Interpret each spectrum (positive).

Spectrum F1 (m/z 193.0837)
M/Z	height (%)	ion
59.0494	100	C3H7O+
117.0911	12	C6H13O2+
126.0847	7
150.1056	8
157.9157	7
161.1097	7
193.0840	32	C9H14NaO3+ (precursor)
Result: Ion formula probably C9H14NaO3+. This ion alone may not settle the call. RT = 2072 s

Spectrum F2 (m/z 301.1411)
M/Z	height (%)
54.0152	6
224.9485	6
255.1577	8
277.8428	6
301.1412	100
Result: The ion is C16H22NaO4+. This ion alone may not settle the call. RT = 2074 s

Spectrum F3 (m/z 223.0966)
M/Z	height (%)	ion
68.8806	2
104.1020	3
110.0940	2
149.0236	100	C8H5O3+
177.0548	37	C10H9O3+
189.8811	3
218.7440	3
223.0944	10	C12H15O4+ (precursor)
Result: Tentatively Diethyl phthalate, CCOC(=O)c1ccccc1C(=O)OCC (C12H14O4, [M+H]+). RT = 2077 s.
Possible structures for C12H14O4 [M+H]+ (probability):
  0.65 Diethyl phthalate, CCOC(=O)c1ccccc1C(=O)OCC
  0.35 none of these

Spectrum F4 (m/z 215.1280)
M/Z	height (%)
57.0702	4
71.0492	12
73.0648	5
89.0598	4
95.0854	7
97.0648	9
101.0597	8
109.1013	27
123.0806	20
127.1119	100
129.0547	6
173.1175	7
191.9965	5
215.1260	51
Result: Tentative formulas, best first: C11H19O4+ 0.85. Under C11H19O4+: fragments: 173.1175 C9H17O3+, 129.0547 C6H9O3+, 127.1119 C8H15O+, 123.0806 C8H11O+, 109.1013 C8H13+, 101.0597 C5H9O2+, 97.0648 C6H9O+, 95.0854 C7H11+, 89.0598 C4H9O2+, 73.0648 C4H9O+, 71.0492 C4H7O+. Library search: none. RT = 2103 s

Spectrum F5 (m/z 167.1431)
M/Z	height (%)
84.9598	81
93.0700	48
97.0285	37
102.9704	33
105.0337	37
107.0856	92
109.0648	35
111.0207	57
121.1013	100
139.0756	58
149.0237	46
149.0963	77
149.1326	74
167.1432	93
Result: The ion is C11H19O+. RT = 2109 s

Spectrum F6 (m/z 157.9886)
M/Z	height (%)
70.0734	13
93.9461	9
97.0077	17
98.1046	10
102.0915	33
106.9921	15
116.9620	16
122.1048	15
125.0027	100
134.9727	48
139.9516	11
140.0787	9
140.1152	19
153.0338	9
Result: No confident formula. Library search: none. RT = 2127 s

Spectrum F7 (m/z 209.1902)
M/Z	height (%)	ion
95.0857	29	C7H11+
107.0856	19	C8H11+
109.1012	21	C8H13+
121.1011	19
125.0961	16	C8H13O+
135.1173	27	C10H15+
137.0390	17
149.0962	16
153.0911	31
153.1277	15	C10H17O+
173.1325	18
191.1432	19
191.1796	29	C14H23+
209.1903	100	C14H25O+ (precursor)
Result: The ion is C14H25O+. RT = 2252 s

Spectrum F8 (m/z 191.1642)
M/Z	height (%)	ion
57.0702	25	C4H9+
59.0494	100	C3H7O+
85.1012	19	C6H13+
89.0599	18	C4H9O2+
107.0706	11	C4H11O3+
135.0806	14
135.1169	25
144.9702	26
145.0650	14
145.1016	15
149.9614	9
172.9778	12
173.0598	15
173.0964	22
Result: Likely formula C10H22O3 ([M+H]+, ion C10H23O3+). RT = 2253 s

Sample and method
Listed for the study as a whole: Synechococcus, environmental samples
Instrument: Q Exactive HF
Preparation in this study: Extracts analysed by reversed-phase LC-MS/MS on a Q Exactive HF in positive mode; triplicate injections.
Method: positive mode LC-MS/MS, Q Exactive HF
Material: algae extract
Data set: DOM Interlab-LCMS 2021 - Lab24
Keywords: InterLab Study, DOM
Repository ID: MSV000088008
